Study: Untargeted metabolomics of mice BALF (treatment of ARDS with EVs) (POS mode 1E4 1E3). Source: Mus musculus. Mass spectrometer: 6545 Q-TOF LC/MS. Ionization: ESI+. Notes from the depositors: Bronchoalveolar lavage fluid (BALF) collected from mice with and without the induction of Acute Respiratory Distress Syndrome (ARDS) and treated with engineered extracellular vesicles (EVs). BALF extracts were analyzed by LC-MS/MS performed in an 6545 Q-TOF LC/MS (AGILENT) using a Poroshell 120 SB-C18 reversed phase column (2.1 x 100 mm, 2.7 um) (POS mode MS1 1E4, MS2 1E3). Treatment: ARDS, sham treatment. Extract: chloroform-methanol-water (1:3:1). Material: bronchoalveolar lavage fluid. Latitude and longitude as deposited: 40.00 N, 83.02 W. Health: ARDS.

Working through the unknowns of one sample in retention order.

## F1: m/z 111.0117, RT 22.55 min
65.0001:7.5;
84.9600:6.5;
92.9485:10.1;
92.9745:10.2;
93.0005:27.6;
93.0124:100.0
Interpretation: Precursor loses H2O to 93.0005. Tentative composition C2H7O3S+. Some main peaks are unassigned, so the spectrum may be mixed.

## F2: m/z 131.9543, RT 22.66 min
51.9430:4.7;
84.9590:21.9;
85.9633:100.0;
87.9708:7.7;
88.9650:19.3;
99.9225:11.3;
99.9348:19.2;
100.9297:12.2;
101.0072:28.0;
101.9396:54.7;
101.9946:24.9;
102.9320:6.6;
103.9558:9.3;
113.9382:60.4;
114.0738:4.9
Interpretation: Reads as inorganic or metal-containing ion.

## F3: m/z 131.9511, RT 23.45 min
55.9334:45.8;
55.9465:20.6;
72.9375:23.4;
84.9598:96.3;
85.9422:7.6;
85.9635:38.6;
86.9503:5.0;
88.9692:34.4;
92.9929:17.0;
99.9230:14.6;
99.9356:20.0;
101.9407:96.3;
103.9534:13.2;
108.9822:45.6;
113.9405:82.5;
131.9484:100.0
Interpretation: Reads as inorganic or metal-containing ion.

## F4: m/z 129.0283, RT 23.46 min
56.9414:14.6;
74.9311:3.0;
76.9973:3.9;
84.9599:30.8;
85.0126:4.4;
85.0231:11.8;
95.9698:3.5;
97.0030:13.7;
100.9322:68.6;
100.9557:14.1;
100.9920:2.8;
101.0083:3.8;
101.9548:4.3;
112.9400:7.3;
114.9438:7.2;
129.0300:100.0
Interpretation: Reads as inorganic or metal-containing ion.

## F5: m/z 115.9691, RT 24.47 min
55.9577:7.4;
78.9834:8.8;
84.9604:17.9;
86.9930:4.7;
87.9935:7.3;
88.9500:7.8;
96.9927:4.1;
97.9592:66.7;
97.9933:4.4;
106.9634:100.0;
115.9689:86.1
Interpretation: Reads as inorganic or metal-containing ion.
